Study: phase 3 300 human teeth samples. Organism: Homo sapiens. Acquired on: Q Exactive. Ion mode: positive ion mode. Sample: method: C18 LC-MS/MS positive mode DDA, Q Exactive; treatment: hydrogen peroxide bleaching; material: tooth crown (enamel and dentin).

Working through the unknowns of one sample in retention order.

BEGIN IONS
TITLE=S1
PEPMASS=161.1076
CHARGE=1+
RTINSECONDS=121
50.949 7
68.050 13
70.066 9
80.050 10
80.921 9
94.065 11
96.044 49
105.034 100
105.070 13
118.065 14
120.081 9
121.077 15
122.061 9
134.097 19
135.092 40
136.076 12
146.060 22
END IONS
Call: Losses from the precursor: HCN to 134.097. Tentative composition C10H13N2+. Much of the strong signal is not assigned to this ion.

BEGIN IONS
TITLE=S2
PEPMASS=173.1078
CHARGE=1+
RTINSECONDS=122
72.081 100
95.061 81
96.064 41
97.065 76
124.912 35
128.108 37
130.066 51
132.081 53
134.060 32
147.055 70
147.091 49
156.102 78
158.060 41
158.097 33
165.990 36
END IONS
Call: Losses from the precursor: C6H6 to 95.061. Tentative composition C11H13N2+. This scan alone may not settle the call. Much of the strong signal is not assigned to this ion.

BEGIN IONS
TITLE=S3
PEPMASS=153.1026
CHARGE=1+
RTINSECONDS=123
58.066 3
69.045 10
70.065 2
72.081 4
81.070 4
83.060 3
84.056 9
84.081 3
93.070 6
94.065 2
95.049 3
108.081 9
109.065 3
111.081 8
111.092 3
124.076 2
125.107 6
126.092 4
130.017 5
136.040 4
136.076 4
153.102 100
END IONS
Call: Losses from the precursor: NH3 to 136.076, HCN to 126.092, CO to 125.107, CH3NO to 108.081. C8H13N2O+; most likely C8H12N2O as [M+H]+. No structure assigned. Estimated probability 0.78.

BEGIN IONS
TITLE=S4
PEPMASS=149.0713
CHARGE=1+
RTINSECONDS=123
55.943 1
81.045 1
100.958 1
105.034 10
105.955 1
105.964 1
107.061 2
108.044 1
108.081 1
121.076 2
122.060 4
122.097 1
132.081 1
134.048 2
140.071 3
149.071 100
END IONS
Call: Losses from the precursor: HCN to 122.060, CO to 121.076, C2H2O to 107.061. C8H9N2O+; most likely C8H8N2O as [M+H]+. No structure assigned. Estimated probability 0.83.

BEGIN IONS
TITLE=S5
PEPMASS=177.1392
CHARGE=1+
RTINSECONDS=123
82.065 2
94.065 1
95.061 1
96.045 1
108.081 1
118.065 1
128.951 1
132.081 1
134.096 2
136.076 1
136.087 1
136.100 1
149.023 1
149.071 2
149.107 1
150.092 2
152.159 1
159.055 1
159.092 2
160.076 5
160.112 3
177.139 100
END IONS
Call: Losses from the precursor: NH3 to 160.112, C2H4 to 149.107, C2H7N to 132.081, C3H9N to 118.065. Ion formula C11H17N2+; adduct and structure open. This scan alone may not settle the call.

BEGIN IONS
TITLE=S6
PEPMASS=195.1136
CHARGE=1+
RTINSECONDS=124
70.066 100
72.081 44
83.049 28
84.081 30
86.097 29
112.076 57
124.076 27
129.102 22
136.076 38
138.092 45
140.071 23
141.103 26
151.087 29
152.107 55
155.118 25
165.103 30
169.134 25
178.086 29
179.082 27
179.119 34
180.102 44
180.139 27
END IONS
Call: Losses from the precursor: NH3 to 178.086, CH2O to 165.103, HNCO to 152.107. C10H15N2O2+; most likely C10H14N2O2 as [M+H]+. No structure assigned. Estimated probability 0.72.

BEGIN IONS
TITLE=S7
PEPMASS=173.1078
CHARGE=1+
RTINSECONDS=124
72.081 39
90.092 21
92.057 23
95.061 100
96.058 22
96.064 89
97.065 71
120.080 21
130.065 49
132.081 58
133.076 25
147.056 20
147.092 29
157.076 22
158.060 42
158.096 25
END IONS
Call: Losses from the precursor: C6H6 to 95.061. Tentative composition C11H13N2+. This scan alone may not settle the call.

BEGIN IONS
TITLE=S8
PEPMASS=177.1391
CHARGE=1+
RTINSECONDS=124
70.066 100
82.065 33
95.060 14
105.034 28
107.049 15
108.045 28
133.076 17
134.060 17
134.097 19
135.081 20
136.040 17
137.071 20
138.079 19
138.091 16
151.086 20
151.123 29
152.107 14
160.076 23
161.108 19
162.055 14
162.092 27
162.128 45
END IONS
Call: Tentative composition C11H17N2+. This scan alone may not settle the call. Much of the strong signal is not assigned to this ion.
